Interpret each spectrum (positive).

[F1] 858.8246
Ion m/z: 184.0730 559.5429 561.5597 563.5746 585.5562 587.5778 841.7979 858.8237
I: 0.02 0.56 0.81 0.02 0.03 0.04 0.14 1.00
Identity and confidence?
Mass differences fit NH3 to 841.7979. No formula scored well. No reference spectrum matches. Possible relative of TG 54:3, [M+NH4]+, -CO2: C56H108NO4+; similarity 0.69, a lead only. Eluted at 676 s.

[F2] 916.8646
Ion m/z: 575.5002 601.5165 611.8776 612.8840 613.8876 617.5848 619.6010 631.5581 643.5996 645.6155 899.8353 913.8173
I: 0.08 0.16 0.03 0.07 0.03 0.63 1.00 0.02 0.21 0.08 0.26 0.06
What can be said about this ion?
Best ion formula, uncertain: C59H114NO5+. Eluted at 679 s.
Peaks: 575.5002 C37H67O4+ | 617.5848 C41H77O3+ | 619.6010 C41H79O3+ | 643.5996 C43H79O3+ | 645.6155 C43H81O3+

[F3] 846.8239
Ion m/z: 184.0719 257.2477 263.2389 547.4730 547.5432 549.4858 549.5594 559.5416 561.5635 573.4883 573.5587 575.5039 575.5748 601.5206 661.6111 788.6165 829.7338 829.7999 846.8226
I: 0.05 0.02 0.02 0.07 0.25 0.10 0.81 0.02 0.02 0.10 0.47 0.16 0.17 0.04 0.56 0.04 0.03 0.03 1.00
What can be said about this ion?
Best ion formula, uncertain: C55H108NO4+. Eluted at 680 s.
Peaks: 547.5432 C37H71O2+ | 549.4858 C35H65O4+ | 549.5594 C37H73O2+ | 573.5587 C39H73O2+ | 575.5748 C39H75O2+ | 661.6111 C43H81O4+ | 846.8226 precursor
Possible structures for C55H104O4 [M+NH4]+ (probability): CCCCCC=CCC=CCCCCCCCC(=O)OCCCCCCCCCCCCCCCCCCCCCCCCCCCCCCCCCCCCC(=O)O (21%) | not listed (79%)

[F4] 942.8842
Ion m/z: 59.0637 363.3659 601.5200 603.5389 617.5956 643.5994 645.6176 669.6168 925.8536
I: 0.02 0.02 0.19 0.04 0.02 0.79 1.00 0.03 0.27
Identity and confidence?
Best ion formula, uncertain: C61H116NO5+. Eluted at 681 s.
Peaks: 601.5200 C39H69O4+ | 643.5994 C43H79O3+ | 645.6176 C43H81O3+ | 925.8536 C61H113O5+ loss of NH3

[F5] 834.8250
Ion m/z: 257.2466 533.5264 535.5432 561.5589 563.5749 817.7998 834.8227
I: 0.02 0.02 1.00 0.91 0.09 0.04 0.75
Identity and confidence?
Best ion formula, uncertain: C54H108NO4+. Class: Fatty Acyls. Eluted at 686 s.
Peaks: 535.5432 C36H71O2+ | 561.5589 C38H73O2+ | 563.5749 C38H75O2+ | 834.8227 precursor

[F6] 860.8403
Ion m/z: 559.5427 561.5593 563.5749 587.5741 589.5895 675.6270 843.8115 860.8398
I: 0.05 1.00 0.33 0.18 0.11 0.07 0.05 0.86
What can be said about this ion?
Best ion formula, uncertain: C56H110NO4+. Eluted at 688 s.
Peaks: 559.5427 C38H71O2+ | 561.5593 C38H73O2+ | 563.5749 C38H75O2+ | 587.5741 C40H75O2+ | 589.5895 C40H77O2+ | 675.6270 C44H83O4+ | 843.8115 C56H107O4+ loss of NH3 | 860.8398 precursor

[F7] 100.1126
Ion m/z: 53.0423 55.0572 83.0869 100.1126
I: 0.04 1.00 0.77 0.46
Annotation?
Composition C6H14N+; not identified further. Eluted at 690 s.

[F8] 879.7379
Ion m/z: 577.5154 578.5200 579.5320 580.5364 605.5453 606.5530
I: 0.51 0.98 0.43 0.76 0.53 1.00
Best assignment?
Best ion formula, uncertain: C55H100NaO6+. Eluted at 691 s.
Peaks: 577.5154 C35H70NaO4+ | 605.5453 C37H74NaO4+

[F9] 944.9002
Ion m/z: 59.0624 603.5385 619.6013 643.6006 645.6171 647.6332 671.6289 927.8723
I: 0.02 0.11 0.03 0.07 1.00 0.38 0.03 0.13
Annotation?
Best ion formula, uncertain: C61H118NO5+. Eluted at 695 s.
Peaks: 603.5385 C39H71O4+ | 643.6006 C43H79O3+ | 645.6171 C43H81O3+ | 647.6332 C43H83O3+ | 927.8723 C61H115O5+ loss of NH3

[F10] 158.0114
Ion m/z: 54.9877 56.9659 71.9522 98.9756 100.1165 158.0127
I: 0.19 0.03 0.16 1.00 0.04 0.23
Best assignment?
Likely inorganic or metal-containing ion. Eluted at 695 s.

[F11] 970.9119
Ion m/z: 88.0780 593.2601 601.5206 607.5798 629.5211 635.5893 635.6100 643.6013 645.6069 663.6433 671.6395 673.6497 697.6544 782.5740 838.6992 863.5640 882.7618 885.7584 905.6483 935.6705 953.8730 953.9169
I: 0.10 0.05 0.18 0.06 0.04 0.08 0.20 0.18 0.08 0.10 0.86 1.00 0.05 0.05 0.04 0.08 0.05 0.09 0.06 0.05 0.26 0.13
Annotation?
Best ion formula, uncertain: C63H120NO5+. Eluted at 696 s.
Peaks: 601.5206 C39H69O4+ | 643.6013 C43H79O3+ | 673.6497 C45H85O3+ | 953.9169 C63H119NO4+•

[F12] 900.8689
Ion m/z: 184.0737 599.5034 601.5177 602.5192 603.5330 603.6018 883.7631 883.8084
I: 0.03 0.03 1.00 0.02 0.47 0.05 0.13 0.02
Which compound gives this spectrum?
Best ion formula, uncertain: C59H114NO4+. This ion alone may not settle the call. Eluted at 698 s.

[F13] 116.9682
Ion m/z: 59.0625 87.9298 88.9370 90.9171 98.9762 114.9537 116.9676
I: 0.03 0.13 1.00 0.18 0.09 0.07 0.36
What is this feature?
Likely inorganic or metal-containing ion. Eluted at 700 s.

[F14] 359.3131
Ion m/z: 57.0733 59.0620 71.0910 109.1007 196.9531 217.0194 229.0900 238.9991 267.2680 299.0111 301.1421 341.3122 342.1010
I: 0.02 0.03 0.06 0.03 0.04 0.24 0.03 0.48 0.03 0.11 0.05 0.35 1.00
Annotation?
Composition C21H43O4+; not identified further. Eluted at 703 s.

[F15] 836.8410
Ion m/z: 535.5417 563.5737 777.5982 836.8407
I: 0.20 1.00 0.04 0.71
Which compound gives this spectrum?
Best ion formula, uncertain: C54H110NO4+. Class: Fatty Acyls. Eluted at 703 s.
Peaks: 535.5417 C36H71O2+ | 563.5737 C38H75O2+ | 836.8407 precursor
Possible structures for C54H106O4 [M+NH4]+ (probability): octadecyl 12-octadecanoyloxyoctadecanoate, CCCCCCCCCCCCCCCCCCOC(=O)CCCCCCCCCCC(CCCCCC)OC(=O)CCCCCCCCCCCCCCCCC (7%) | 16-methylheptadecyl 12-octadecanoyloxyoctadecanoate, CCCCCCCCCCCCCCCCCC(=O)OC(CCCCCC)CCCCCCCCCCC(=O)OCCCCCCCCCCCCCCCC(C)C (5%) | not listed (88%)

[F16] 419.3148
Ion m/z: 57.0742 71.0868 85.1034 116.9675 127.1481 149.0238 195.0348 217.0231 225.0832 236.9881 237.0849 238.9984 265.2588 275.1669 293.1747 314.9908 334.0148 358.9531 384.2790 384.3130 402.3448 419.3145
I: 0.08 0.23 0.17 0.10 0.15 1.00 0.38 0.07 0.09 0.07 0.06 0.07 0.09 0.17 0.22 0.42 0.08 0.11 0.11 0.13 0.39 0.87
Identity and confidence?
C26H43O4+; most likely C26H42O4 as [M+H]+. No structure assigned. Eluted at 706 s.

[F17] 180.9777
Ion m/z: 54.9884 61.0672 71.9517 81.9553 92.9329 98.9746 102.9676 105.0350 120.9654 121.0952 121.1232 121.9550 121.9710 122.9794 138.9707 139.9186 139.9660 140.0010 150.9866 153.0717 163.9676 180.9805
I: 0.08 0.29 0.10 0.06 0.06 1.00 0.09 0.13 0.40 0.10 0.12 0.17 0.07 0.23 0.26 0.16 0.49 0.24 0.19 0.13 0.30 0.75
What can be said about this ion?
Likely inorganic or metal-containing ion. This scan alone may not settle the call. Eluted at 708 s.

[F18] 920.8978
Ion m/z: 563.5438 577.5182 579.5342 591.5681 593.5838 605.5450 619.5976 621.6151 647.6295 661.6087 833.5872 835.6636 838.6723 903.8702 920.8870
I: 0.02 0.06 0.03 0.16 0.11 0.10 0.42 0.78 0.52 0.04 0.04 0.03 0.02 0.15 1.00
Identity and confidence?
Mass differences fit NH3 to 903.8702. No formula scored well. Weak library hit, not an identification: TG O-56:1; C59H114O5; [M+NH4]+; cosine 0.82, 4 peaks. Eluted at 709 s.

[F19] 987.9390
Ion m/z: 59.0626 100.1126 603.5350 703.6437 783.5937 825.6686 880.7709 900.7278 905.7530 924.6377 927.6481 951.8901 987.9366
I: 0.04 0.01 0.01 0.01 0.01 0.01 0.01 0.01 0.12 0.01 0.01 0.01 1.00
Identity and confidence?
Composition C63H123N2O5+; not identified further. This ion alone may not settle the call. Eluted at 710 s.

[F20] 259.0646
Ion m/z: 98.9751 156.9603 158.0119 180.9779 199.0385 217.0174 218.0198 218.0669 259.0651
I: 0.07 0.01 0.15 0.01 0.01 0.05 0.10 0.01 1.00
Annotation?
Reads as iron adduct ion (FeC13H17NO+). Eluted at 710 s.

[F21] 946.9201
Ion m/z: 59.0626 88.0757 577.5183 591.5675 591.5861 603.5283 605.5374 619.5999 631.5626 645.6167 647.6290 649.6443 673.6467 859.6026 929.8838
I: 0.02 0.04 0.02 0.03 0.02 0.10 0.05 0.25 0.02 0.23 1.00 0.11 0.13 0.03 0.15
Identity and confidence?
Composition C61H120NO5+; not identified further. Eluted at 712 s.

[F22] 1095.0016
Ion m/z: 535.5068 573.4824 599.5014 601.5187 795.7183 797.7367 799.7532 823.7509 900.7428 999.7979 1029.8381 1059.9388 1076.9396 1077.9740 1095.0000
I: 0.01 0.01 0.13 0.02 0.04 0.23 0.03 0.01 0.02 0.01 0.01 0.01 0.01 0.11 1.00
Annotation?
Best ion formula, uncertain: C71H132NO6+. Eluted at 728 s.
Peaks: 795.7183 C53H95O4+ | 797.7367 C53H97O4+ | 799.7532 C53H99O4+ | 823.7509 C55H99O4+ | 1077.9740 C71H129O6+ loss of NH3 | 1095.0000 precursor

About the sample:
Species: Mus musculus
Strain: BTBR
Genotype: wild type
Material: sciatic nerve
Method: QTOF positive mode
Treatment: high-fat diet (54% kcal lard)
Time: 36 weeks of age
Study: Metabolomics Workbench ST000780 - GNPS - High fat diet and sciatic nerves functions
